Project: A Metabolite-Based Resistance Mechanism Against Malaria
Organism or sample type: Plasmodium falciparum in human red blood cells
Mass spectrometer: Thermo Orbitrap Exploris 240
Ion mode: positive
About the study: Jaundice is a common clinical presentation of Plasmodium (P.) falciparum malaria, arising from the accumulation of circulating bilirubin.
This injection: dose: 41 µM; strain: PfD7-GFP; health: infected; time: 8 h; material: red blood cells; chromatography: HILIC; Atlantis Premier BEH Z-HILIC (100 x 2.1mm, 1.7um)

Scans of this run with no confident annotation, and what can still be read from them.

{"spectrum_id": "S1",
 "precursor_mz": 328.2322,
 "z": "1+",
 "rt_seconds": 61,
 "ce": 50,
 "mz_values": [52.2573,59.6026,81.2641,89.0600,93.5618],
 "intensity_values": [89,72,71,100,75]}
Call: Best ion formula, uncertain: C14H34NO7+. This ion alone may not settle the call. Much of the strong signal is not assigned to this ion.

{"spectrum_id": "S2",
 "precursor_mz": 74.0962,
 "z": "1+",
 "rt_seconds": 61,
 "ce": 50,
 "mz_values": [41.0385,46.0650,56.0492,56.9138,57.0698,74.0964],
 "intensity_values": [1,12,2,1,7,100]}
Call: Peaks explained: 57.0698 C4H9+, 46.0650 C2H8N+. Composition C4H12N+; not identified further. Class: Organonitrogen compounds. May be an in-source fragment.

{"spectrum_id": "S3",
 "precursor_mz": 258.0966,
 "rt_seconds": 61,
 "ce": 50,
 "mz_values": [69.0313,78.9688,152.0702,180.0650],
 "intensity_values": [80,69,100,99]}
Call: Best ion formula, uncertain: C11H16NO6+.
Possible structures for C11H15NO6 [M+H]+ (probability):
  COCCC(C(=O)O)N1C(=O)C2CCC(O2)C1=O (0.11)
  none of these (0.89)

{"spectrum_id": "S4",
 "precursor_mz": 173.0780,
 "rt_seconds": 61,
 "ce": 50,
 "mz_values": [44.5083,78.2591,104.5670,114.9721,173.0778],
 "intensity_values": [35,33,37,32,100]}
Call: Composition C6H14NaO4+; not identified further. This ion alone may not settle the call. Much of the strong signal is not assigned to this ion.

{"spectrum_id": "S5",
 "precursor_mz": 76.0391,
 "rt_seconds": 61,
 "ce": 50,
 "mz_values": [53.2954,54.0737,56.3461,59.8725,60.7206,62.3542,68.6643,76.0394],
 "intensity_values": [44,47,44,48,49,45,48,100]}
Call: Best ion formula, uncertain: C2H6NO2+. This scan alone may not settle the call. Much of the strong signal is not assigned to this ion.

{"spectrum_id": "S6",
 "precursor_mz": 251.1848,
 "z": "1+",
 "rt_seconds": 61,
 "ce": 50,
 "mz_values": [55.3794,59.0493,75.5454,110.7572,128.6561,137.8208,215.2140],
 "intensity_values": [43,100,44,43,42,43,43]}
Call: Best ion formula, uncertain: C12H27O5+. Much of the strong signal is not assigned to this ion.

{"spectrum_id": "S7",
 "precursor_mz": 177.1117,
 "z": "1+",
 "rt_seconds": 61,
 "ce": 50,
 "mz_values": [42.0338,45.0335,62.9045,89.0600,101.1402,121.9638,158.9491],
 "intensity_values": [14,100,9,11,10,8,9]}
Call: Likely formula C8H16O4 ([M+H]+, ion C8H17O4+). This scan alone may not settle the call.
Possible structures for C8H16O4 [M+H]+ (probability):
  Metaldehyde, CC1OC(C)OC(C)OC(C)O1 (0.11)
  none of these (0.89)

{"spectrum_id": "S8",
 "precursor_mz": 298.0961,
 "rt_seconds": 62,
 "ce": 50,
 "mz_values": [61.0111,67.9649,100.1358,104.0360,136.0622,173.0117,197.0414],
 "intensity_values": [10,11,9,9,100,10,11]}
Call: Likely formula C11H15N5O3S ([M+H]+, ion C11H16N5O3S+). This scan alone may not settle the call.
Possible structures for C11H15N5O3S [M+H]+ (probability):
  5'-methylthioadenosine, CSCC1OC(n2cnc3c(N)ncnc32)C(O)C1O (0.11)
  none of these (0.89)

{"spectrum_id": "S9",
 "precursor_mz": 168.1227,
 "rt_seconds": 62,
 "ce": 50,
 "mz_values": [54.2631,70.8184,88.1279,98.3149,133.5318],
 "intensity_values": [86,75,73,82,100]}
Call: Best ion formula, uncertain: C6H18NO4+. This scan alone may not settle the call. Much of the strong signal is not assigned to this ion.

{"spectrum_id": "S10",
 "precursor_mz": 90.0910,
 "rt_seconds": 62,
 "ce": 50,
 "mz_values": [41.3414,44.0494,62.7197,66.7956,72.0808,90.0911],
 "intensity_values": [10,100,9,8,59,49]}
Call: Fragment formulas: 72.0808 C4H10N+, 44.0494 C2H6N+. Likely formula C4H11NO ([M+H]+, ion C4H12NO+). Class: Organonitrogen compounds.
Possible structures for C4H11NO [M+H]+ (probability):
  2-(ethylamino)ethanol, CCNCCO (0.27)
  Dimethylethanolamine, CN(C)CCO (0.25)
  3-(methylamino)propan-1-ol, CNCCCO (0.05)
  none of these (0.43)

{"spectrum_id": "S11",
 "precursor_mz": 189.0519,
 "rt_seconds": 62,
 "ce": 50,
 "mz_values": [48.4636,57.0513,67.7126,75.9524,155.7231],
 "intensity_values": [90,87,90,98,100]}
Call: Best ion formula, uncertain: C6H14KO4+. This ion alone may not settle the call. Much of the strong signal is not assigned to this ion.

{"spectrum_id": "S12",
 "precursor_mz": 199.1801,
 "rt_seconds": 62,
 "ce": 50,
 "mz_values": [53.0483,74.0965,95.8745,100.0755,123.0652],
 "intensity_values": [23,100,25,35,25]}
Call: Likely formula C11H22N2O ([M+H]+, ion C11H23N2O+). Class: Organic carbonic acids and derivatives.
Possible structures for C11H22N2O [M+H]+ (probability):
  3-cyclohexyl-1,1-diethylurea, CCN(CC)C(=O)NC1CCCCC1 (0.37)
  none of these (0.63)

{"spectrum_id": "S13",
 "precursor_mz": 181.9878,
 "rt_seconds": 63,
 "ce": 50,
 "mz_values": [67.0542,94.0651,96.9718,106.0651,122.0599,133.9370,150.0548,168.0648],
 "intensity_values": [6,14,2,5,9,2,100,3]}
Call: Not annotated. The spectrum may be mixed.

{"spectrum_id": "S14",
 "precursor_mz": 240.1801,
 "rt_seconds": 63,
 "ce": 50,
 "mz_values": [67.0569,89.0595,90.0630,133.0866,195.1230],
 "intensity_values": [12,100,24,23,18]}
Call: Fragment formulas: 195.1230 C8H19O5+, 89.0595 C4H9O2+. Best ion formula, uncertain: C10H26NO5+.

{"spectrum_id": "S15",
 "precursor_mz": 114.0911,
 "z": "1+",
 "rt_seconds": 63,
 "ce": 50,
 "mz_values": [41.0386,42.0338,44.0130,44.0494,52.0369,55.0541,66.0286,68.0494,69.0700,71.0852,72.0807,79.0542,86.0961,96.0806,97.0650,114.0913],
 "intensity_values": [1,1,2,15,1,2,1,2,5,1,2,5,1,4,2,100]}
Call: Fragments: 79.0542 C6H7+, 69.0700 C5H9+, 44.0494 C2H6N+. Likely Caprolactam, OC1=NCCCCC1 (C6H11NO, [M+H]+). Class: Lactams.
Possible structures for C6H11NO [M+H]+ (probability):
  Caprolactam, OC1=NCCCCC1 (0.79)
  Cyclohexanone oxime, ON=C1CCCCC1 (0.09)
  none of these (0.12)
